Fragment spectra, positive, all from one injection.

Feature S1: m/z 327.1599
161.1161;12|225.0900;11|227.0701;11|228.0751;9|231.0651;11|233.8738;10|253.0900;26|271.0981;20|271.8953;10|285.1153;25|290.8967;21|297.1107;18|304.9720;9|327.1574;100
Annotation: Ion formula C20H23O4+; adduct and structure open. A better scan would help confirm this. tR 473 s.

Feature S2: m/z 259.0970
201.0515;4|203.0709;3 C12H11O3+|205.0479;6 C11H9O4+|216.0466;3|217.0480;3 C12H9O4+|219.0552;4|228.0737;3|229.0504;20 C13H9O4+|231.0962;3|234.9362;5|248.9425;3|252.9506;3|253.9529;3|259.0957;100 C15H15O4+ (precursor)
Annotation: Likely formula C15H14O4 ([M+H]+, ion C15H15O4+). Confidence 0.76. tR 551 s.
Structure candidates for C15H14O4 [M+H]+, most likely first: 4-methoxy-8,8-dimethylpyrano[2,3-f]chromen-2-one, COc1cc(=O)oc2c3c(ccc12)OC(C)(C)C=C3 (0.13) | 5-Methoxyseselin, COc1cc2c(c3oc(=O)ccc13)C=CC(C)(C)O2 (0.05) | none of these (0.82)

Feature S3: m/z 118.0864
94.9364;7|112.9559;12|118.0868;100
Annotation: Ion formula C5H12NO2+; adduct and structure open. A better scan would help confirm this. tR 578 s.

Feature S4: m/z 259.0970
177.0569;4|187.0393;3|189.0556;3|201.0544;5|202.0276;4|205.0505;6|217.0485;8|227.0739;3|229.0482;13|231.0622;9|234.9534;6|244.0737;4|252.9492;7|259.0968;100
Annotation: Ion formula C15H15O4+; adduct and structure open. tR 482 s.

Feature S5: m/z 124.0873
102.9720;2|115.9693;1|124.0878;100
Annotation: Best ion formula, uncertain: C6H10N3+. A better scan would help confirm this. tR 604 s.

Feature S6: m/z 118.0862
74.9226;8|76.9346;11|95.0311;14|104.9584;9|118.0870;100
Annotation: Best ion formula, uncertain: C5H12NO2+. tR 549 s.

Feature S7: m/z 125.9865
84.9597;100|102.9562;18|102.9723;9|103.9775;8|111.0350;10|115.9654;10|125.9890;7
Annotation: Reads as calcium adduct ion (CaC3H4NO2+). Confidence 0.65. tR 473 s.

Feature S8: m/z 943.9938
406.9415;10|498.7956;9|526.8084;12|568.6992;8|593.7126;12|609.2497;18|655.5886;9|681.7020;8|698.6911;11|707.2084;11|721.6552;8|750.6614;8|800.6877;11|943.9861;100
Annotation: No formula scored well. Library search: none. tR 490 s.

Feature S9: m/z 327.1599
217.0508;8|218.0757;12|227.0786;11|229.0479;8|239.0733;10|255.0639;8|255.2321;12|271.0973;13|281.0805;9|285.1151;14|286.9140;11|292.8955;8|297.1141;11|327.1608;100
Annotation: Best ion formula, uncertain: C20H23O4+. A better scan would help confirm this. tR 570 s.

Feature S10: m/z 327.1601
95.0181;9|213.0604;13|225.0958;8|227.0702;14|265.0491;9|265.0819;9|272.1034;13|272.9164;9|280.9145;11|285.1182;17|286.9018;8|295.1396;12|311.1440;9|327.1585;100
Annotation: Best ion formula, uncertain: C20H23O4+. A better scan would help confirm this. tR 507 s.

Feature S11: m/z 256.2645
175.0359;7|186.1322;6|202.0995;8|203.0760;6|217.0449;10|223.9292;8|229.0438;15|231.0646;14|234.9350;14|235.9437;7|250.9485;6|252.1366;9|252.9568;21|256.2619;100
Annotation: Best ion formula, uncertain: C16H34NO+. A better scan would help confirm this. tR 548 s.

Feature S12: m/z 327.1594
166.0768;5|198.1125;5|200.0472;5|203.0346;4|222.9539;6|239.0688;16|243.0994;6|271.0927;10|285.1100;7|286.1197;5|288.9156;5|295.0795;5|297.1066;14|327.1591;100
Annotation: Likely formula C20H22O4 ([M+H]+, ion C20H23O4+). tR 480 s.

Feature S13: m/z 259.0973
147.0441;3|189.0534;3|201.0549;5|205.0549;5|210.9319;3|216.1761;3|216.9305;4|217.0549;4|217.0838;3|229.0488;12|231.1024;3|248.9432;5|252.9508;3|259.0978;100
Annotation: Best ion formula, uncertain: C15H15O4+. tR 583 s.

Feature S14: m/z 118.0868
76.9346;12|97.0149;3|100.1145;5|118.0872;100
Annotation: Best ion formula, uncertain: C5H12NO2+. A better scan would help confirm this. tR 579 s.

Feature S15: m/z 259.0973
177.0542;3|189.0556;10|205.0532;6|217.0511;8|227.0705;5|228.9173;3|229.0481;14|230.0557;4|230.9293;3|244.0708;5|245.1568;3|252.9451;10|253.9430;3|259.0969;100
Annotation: Ion formula C15H15O4+; adduct and structure open. tR 515 s.

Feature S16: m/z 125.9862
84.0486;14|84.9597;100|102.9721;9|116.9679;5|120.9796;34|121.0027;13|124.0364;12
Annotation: Reads as calcium adduct ion (CaC3H4NO2+). Confidence 0.65. tR 475 s.

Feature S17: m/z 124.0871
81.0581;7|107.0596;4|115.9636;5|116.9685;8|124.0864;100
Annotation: Likely formula C6H9N3 ([M+H]+, ion C6H10N3+). tR 574 s.

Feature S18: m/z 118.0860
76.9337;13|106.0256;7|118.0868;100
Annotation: Best ion formula, uncertain: C5H12NO2+. A better scan would help confirm this. tR 523 s.

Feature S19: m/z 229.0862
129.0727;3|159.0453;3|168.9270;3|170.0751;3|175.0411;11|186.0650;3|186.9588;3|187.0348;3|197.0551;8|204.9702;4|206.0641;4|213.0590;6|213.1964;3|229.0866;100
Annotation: Best ion formula, uncertain: C14H13O3+. tR 576 s.

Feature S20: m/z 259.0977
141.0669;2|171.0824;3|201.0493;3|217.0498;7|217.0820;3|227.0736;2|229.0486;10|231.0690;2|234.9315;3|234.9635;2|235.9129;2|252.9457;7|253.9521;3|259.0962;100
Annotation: Best ion formula, uncertain: C15H15O4+. tR 515 s.

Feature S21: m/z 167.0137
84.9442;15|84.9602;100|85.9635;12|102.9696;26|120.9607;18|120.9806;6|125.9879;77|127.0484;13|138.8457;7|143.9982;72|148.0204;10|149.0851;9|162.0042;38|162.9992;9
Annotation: Reads as inorganic or metal-containing ion. Confidence 0.80. tR 481 s.

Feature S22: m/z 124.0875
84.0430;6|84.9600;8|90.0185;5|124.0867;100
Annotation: Best ion formula, uncertain: C6H10N3+. A better scan would help confirm this. tR 573 s.

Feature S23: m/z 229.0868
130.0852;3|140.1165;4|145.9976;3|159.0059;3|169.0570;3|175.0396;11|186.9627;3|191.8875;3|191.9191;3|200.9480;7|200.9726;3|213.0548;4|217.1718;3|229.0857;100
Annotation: Ion formula C14H13O3+; adduct and structure open. A better scan would help confirm this. tR 575 s.

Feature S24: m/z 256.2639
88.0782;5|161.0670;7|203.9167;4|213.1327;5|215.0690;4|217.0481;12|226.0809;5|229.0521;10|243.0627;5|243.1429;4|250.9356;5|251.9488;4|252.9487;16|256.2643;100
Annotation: Best ion formula, uncertain: C16H34NO+. A better scan would help confirm this. tR 546 s.

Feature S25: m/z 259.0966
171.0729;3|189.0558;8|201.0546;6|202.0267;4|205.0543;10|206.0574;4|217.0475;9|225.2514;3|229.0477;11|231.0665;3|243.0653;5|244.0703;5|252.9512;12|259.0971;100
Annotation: Ion formula C15H15O4+; adduct and structure open. tR 581 s.

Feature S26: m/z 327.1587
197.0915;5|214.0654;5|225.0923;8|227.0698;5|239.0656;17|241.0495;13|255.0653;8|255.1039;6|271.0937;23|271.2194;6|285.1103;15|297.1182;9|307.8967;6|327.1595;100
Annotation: Likely formula C20H22O4 ([M+H]+, ion C20H23O4+). tR 479 s.

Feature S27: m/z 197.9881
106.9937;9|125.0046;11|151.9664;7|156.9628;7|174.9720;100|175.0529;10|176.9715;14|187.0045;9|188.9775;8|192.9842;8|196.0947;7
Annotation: Reads as inorganic or metal-containing ion. Confidence 0.80. tR 510 s.

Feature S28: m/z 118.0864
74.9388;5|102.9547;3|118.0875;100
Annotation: Best ion formula, uncertain: C5H12NO2+. A better scan would help confirm this. tR 585 s.

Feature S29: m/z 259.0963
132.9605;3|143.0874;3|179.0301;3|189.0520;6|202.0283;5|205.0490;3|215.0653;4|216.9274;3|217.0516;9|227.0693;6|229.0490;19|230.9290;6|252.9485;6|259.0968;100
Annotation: Ion formula C15H15O4+; adduct and structure open. tR 582 s.

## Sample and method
Source: Citrus sinensis
Mass spectrometer: maXis 4G
Preparation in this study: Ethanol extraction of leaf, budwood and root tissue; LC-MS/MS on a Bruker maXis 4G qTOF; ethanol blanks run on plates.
Extract: ethanol
Material: Roots
Genotype: rootstock Swingle
Disease rating: 5
Strain: Valencia scion
Setting: orchard grove
Project: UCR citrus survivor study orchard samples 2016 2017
